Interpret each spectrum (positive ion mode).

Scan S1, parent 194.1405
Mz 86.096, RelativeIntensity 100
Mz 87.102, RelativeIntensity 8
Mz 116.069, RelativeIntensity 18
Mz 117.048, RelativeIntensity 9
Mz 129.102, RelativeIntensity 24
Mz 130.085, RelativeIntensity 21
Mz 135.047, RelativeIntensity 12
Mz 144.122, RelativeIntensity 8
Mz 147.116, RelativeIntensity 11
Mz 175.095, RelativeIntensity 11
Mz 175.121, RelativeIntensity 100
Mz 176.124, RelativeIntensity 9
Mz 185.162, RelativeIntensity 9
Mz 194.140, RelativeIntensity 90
Formula candidates: C8H20NO4+ (score 0.11, explains 41%). Fragments with one fitting formula: 86.096 C5H12N+. Retention time: 1.6 min.

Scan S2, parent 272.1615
Mz 84.080, RelativeIntensity 6, annotation C5H10N+
Mz 86.097, RelativeIntensity 19, annotation C5H12N+
Mz 110.072, RelativeIntensity 5, annotation C5H8N3+
Mz 118.087, RelativeIntensity 7, annotation C5H12NO2+
Mz 127.087, RelativeIntensity 44, annotation C6H11N2O+
Mz 129.103, RelativeIntensity 5, annotation C6H13N2O+
Mz 155.081, RelativeIntensity 46, annotation C7H11N2O2+
Mz 156.082, RelativeIntensity 11
Mz 175.119, RelativeIntensity 5
Mz 215.142, RelativeIntensity 36
Mz 216.138, RelativeIntensity 5
Mz 254.151, RelativeIntensity 9, annotation C12H20N3O3+ (H2O lost)
Mz 255.139, RelativeIntensity 5
Mz 272.161, RelativeIntensity 100, annotation precursor
[M+H]+ of C12H21N3O4; a weak lead is Gly-Pro-Val, CC(C)C(NC(=O)C1CCCN1C(=O)CN)C(=O)O or something close to it. Confidence 0.57. Retention time: 1.6 min.
Structure candidates for C12H21N3O4 [M+H]+, most likely first: Gly-Pro-Val, CC(C)C(NC(=O)C1CCCN1C(=O)CN)C(=O)O (57%); something else (43%)

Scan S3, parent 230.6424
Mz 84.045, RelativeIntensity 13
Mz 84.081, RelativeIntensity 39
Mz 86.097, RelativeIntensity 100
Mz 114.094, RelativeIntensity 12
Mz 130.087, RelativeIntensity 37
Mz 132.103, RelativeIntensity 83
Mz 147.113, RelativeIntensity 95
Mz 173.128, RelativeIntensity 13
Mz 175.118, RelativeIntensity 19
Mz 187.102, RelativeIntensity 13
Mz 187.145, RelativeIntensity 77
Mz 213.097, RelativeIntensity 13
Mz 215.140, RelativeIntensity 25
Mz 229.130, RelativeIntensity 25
Unassigned. Retention time: 1.5 min.

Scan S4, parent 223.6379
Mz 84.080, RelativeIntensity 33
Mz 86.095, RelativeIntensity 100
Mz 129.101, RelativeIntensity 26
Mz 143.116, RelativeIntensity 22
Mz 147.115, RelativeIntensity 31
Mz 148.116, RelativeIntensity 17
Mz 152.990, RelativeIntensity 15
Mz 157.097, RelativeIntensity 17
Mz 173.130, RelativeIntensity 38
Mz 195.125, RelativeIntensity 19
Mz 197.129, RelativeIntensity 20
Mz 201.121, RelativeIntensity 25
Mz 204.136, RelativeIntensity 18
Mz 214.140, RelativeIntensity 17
No confident match or formula. Retention time: 1.6 min.

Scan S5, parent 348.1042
Mz 85.029, RelativeIntensity 6, annotation C4H5O2+
Mz 101.026, RelativeIntensity 3
Mz 113.022, RelativeIntensity 4
Mz 126.078, RelativeIntensity 10
Mz 128.046, RelativeIntensity 22, annotation C4H6N3O2+
Mz 131.035, RelativeIntensity 2, annotation C5H7O4+
Mz 141.019, RelativeIntensity 7, annotation C6H5O4+
Mz 159.030, RelativeIntensity 3
Mz 172.073, RelativeIntensity 56, annotation C6H10N3O3+
Mz 173.075, RelativeIntensity 6
Mz 348.104, RelativeIntensity 100, annotation precursor
Likely Cc1ncc([N+](=O)[O-])n1CCOC1OC(C(=O)O)C(O)C(O)C1O or a close isomer (C12H17N3O9, [M+H]+). Confidence 0.75. Retention time: 1.6 min.
Structure candidates for C12H17N3O9 [M+H]+, most likely first: Cc1ncc([N+](=O)[O-])n1CCOC1OC(C(=O)O)C(O)C(O)C1O (75%); something else (25%)

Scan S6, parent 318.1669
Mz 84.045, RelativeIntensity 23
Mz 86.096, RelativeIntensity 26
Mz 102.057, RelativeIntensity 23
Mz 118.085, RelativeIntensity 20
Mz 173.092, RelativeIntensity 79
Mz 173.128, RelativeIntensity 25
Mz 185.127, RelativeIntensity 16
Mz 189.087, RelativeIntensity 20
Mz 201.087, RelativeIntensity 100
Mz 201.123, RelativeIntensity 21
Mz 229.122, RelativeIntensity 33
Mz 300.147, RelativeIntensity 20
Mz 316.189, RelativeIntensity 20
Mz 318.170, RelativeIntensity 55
Formula candidates: C13H24N3O6+ (score 0.08, explains 80%). Fragments with one fitting formula: 118.085 C5H12NO2+, 102.057 C4H8NO2+, 86.096 C5H12N+, 84.045 C4H6NO+. Retention time: 1.5 min.

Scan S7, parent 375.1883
Mz 86.096, RelativeIntensity 37, annotation C5H12N+
Mz 118.086, RelativeIntensity 65, annotation C5H12NO2+
Mz 129.067, RelativeIntensity 28, annotation C5H9N2O2+
Mz 167.080, RelativeIntensity 26, annotation C8H11N2O2+
Mz 173.092, RelativeIntensity 32, annotation C7H13N2O3+
Mz 183.114, RelativeIntensity 28, annotation C9H15N2O2+
Mz 212.102, RelativeIntensity 44, annotation C9H14N3O3+
Mz 229.120, RelativeIntensity 52, annotation C10H17N2O4+
Mz 240.101, RelativeIntensity 51
Mz 258.107, RelativeIntensity 27, annotation C10H16N3O5+
Mz 340.154, RelativeIntensity 29
Mz 357.176, RelativeIntensity 100, annotation C15H25N4O6+ (H2O lost)
Mz 358.170, RelativeIntensity 56
Mz 375.186, RelativeIntensity 100, annotation precursor
Ion formula probably C15H27N4O7+. This scan alone may not settle the call. Confidence 0.77. Retention time: 1.6 min.

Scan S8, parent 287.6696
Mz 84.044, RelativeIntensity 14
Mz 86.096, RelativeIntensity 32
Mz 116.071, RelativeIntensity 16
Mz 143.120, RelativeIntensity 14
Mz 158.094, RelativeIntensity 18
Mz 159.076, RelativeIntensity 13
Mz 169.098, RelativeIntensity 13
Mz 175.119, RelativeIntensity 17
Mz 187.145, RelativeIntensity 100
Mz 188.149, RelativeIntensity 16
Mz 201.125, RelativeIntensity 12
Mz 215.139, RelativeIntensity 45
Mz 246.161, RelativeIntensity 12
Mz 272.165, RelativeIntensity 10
Fragments with one fitting formula: 86.096 C5H12N+. Retention time: 1.6 min.

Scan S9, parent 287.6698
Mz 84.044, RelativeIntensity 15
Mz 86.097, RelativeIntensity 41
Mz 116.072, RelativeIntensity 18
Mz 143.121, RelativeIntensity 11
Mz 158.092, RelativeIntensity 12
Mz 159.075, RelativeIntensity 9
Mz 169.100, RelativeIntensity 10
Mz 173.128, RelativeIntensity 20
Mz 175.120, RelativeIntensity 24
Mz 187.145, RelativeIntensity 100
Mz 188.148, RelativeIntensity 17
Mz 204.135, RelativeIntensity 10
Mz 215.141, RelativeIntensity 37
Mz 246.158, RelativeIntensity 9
Fragments with one fitting formula: 86.097 C5H12N+. Retention time: 1.6 min.

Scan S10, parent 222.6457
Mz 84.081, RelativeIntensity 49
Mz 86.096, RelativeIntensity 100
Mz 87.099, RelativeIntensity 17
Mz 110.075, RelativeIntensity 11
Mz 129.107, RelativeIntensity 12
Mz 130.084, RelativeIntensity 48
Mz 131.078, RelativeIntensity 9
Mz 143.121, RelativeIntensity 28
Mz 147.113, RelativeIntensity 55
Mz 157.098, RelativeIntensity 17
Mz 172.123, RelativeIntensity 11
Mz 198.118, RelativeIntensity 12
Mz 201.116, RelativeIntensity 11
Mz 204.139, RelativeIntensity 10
Not annotated. Retention time: 1.6 min.

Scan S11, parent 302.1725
Mz 86.096, RelativeIntensity 69, annotation C5H12N+
Mz 116.071, RelativeIntensity 32, annotation C5H10NO2+
Mz 129.104, RelativeIntensity 23
Mz 147.114, RelativeIntensity 12, annotation C6H15N2O2+
Mz 157.098, RelativeIntensity 45, annotation C7H13N2O2+
Mz 175.117, RelativeIntensity 17
Mz 185.093, RelativeIntensity 32, annotation C8H13N2O3+
Mz 187.141, RelativeIntensity 12
Mz 201.122, RelativeIntensity 20, annotation C9H17N2O3+
Mz 215.139, RelativeIntensity 72, annotation C10H19N2O3+ (C3H5NO2 lost)
Mz 216.145, RelativeIntensity 12
Mz 217.119, RelativeIntensity 16, annotation C9H17N2O4+ (C4H7NO lost)
Mz 229.118, RelativeIntensity 14, annotation C10H17N2O4+ (C3H7NO lost)
Mz 302.173, RelativeIntensity 100, annotation precursor
Ion C13H24N3O5+, likely [M+H]+ of C13H23N3O5; structure open. Confidence 0.83. Retention time: 1.6 min.

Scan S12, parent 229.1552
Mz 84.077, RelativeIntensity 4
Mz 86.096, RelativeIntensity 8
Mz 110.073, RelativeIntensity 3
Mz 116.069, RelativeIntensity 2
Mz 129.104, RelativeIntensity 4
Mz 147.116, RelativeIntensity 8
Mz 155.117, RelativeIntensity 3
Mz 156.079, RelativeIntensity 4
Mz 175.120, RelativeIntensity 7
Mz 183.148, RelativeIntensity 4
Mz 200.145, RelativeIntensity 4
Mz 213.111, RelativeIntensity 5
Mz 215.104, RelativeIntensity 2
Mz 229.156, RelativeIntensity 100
Ion formula probably C11H21N2O3+. This scan alone may not settle the call. Retention time: 1.6 min.

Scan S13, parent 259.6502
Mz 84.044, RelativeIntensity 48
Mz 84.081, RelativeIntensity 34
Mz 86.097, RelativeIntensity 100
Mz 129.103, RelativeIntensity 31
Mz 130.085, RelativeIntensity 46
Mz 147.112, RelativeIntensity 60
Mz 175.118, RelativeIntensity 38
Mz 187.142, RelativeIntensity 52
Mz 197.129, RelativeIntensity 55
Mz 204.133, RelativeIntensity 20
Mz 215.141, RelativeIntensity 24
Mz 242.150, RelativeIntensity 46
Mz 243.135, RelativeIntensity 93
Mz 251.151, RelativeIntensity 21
No annotation. Retention time: 1.6 min.

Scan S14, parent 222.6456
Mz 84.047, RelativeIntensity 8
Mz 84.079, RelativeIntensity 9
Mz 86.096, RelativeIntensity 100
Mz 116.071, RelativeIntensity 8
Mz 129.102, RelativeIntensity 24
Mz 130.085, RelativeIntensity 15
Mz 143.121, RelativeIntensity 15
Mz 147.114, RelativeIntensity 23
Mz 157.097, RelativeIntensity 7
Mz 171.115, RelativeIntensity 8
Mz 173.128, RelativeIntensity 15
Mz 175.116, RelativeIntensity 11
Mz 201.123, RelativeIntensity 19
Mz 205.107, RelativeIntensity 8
Not annotated. Retention time: 1.6 min.

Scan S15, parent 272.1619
Mz 84.045, RelativeIntensity 6, annotation C4H6NO+
Mz 86.096, RelativeIntensity 21, annotation C5H12N+
Mz 101.071, RelativeIntensity 6, annotation C4H9N2O+
Mz 110.072, RelativeIntensity 7, annotation C5H8N3+
Mz 127.086, RelativeIntensity 45, annotation C6H11N2O+
Mz 130.086, RelativeIntensity 9, annotation C6H12NO2+
Mz 155.082, RelativeIntensity 48, annotation C7H11N2O2+
Mz 156.077, RelativeIntensity 11, annotation C6H10N3O2+
Mz 173.091, RelativeIntensity 11, annotation C7H13N2O3+ (C5H9NO lost)
Mz 175.122, RelativeIntensity 14, annotation C11H15N2+ (CH7NO4 lost)
Mz 215.139, RelativeIntensity 24, annotation C10H19N2O3+ (C2H3NO lost)
Mz 227.103, RelativeIntensity 6, annotation C10H15N2O4+ (C2H7N lost)
Mz 255.134, RelativeIntensity 8, annotation C12H19N2O4+ (NH3 lost)
Mz 272.163, RelativeIntensity 100, annotation precursor
Ion C12H22N3O4+, likely [M+H]+ of C12H21N3O4; structure open. This scan alone may not settle the call. Confidence 0.73. Retention time: 1.5 min.
Structure candidates for C12H21N3O4 [M+H]+, most likely first: Gly-Pro-Val, CC(C)C(NC(=O)C1CCCN1C(=O)CN)C(=O)O (13%); something else (87%)

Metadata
Source: Mus musculus
Acquired on: maXis
Preparation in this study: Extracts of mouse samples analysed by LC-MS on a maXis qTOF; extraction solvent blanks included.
Title: Steatohepatitis progresses to cancer via immunosuppression of HCC
